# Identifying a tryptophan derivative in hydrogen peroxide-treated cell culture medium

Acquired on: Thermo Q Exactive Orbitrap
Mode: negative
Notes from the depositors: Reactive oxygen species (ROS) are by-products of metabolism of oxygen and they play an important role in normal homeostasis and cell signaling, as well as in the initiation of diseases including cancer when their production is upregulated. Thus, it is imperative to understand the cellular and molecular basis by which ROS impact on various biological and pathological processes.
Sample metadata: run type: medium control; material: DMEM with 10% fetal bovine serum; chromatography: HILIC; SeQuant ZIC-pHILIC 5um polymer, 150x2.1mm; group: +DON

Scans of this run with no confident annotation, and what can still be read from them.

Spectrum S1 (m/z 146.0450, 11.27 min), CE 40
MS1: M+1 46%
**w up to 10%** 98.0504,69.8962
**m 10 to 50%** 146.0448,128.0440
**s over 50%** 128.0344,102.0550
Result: Mass differences fit H2O to 128.0344, CO2 to 102.0550. No formula scored well. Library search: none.

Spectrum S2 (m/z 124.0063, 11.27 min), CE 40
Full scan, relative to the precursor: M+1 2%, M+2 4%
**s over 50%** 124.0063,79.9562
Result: Likely inorganic or metal-containing ion. A better scan would help confirm this. Confidence 0.77.

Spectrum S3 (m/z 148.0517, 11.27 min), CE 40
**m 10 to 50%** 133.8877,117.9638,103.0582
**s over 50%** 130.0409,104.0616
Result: Tentative composition C6H11O2S-. The selected precursor is its M+1 isotope peak.

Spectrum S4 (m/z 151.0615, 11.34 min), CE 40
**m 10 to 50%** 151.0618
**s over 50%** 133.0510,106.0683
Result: Mass differences fit H2O to 133.0510. No formula scored well. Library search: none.

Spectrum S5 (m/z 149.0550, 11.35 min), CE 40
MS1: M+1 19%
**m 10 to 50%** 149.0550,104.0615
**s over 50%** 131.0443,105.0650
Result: Tentative composition C6H11O2S-. The selected precursor is its M+2 isotope peak.

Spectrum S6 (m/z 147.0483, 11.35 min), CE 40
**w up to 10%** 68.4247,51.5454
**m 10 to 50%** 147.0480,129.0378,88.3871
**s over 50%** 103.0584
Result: Tentative composition C5H8NO4-. The selected precursor is its M+1 isotope peak.

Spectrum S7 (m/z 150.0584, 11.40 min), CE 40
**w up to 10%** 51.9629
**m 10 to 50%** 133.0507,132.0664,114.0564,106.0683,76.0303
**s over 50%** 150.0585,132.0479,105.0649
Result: Mass differences fit H2O to 132.0479. No formula scored well. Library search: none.

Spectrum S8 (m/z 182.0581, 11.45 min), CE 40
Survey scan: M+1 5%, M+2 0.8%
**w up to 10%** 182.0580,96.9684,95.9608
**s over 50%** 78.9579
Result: Likely inorganic or metal-containing ion. Confidence 0.80.

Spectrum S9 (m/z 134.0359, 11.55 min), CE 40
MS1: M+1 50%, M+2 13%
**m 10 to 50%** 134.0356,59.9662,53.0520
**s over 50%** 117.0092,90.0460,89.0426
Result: Tentative composition C5H9O2S-. The selected precursor is its M+1 isotope peak.

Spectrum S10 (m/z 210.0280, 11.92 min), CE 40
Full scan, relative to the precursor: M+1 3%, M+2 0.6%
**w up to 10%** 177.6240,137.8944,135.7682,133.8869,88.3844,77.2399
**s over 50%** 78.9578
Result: Tentative composition C4H9N3O5P-.

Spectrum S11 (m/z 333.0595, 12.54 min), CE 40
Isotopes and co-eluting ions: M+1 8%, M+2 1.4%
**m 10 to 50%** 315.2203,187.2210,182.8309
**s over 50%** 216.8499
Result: Likely inorganic or metal-containing ion. Confidence 0.65.

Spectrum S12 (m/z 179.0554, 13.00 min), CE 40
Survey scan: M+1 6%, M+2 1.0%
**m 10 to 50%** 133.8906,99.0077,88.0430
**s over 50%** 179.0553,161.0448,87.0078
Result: Likely formula C6H12O6 ([M-H]-, ion C6H11O6-).

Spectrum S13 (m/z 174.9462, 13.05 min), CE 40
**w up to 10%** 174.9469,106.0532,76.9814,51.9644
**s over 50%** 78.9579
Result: Likely inorganic or metal-containing ion. Confidence 0.65.

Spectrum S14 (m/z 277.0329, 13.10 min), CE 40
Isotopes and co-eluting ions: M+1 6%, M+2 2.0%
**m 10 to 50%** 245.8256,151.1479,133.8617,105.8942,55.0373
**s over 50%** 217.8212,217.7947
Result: Likely inorganic or metal-containing ion. Confidence 0.65.

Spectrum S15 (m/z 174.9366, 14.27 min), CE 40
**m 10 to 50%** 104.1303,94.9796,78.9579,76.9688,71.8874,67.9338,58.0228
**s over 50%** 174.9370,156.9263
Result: Likely inorganic or metal-containing ion. Confidence 0.80.

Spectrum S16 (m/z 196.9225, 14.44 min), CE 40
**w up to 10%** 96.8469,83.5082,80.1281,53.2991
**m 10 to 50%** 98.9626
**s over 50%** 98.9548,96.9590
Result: Likely inorganic or metal-containing ion. Confidence 0.80.

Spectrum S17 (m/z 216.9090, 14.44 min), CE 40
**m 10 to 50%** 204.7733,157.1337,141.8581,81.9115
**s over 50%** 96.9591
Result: Likely inorganic or metal-containing ion. Confidence 0.65.

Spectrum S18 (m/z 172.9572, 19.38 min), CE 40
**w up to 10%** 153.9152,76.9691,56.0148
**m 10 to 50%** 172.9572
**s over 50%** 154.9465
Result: Likely inorganic or metal-containing ion. Confidence 0.65.

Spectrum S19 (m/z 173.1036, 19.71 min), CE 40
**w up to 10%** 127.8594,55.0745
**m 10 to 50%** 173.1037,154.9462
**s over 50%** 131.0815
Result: Tentative composition C6H13N4O2-. A better scan would help confirm this. The spectrum may be mixed.

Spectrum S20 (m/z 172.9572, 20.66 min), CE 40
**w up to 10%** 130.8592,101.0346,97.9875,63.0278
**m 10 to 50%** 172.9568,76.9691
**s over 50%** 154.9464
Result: Likely inorganic or metal-containing ion. Confidence 0.65.

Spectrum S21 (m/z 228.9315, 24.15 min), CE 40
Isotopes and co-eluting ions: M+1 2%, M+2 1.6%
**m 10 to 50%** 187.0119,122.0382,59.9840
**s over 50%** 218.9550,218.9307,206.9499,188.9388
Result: Likely inorganic or metal-containing ion. Confidence 0.80.

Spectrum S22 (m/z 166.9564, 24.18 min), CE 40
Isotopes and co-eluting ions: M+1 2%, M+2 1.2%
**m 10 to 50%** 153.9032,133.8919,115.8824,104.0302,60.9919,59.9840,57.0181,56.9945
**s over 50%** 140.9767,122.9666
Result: Likely inorganic or metal-containing ion. Confidence 0.80.

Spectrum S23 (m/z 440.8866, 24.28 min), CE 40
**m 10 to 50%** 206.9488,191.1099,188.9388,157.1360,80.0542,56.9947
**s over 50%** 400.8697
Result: Likely inorganic or metal-containing ion. A better scan would help confirm this. Confidence 0.78. The spectrum may be mixed.

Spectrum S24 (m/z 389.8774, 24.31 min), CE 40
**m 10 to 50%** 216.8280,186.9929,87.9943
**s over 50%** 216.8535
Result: Likely inorganic or metal-containing ion. Confidence 0.65.

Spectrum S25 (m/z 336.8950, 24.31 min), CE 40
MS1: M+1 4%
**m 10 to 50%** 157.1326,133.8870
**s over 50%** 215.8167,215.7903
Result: Likely inorganic or metal-containing ion. Confidence 0.65.

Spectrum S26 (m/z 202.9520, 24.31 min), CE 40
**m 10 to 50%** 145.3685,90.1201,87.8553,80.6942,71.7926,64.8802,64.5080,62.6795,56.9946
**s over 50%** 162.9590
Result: Likely inorganic or metal-containing ion. A better scan would help confirm this. Confidence 0.78.

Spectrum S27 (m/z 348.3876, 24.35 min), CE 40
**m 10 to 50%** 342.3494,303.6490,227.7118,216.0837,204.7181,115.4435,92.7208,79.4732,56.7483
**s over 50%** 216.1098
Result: Likely multiply charged ion. Another ion of the same compound would help confirm this. Confidence 0.90. The spectrum may be mixed.

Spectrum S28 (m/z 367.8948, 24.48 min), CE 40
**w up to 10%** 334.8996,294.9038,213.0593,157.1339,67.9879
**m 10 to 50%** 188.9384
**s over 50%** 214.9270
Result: Likely inorganic or metal-containing ion. Confidence 0.65. The spectrum may be mixed.

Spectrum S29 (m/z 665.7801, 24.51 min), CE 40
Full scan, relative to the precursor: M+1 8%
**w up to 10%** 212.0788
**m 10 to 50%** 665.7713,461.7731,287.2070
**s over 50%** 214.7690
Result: Likely inorganic or metal-containing ion. Confidence 0.65.
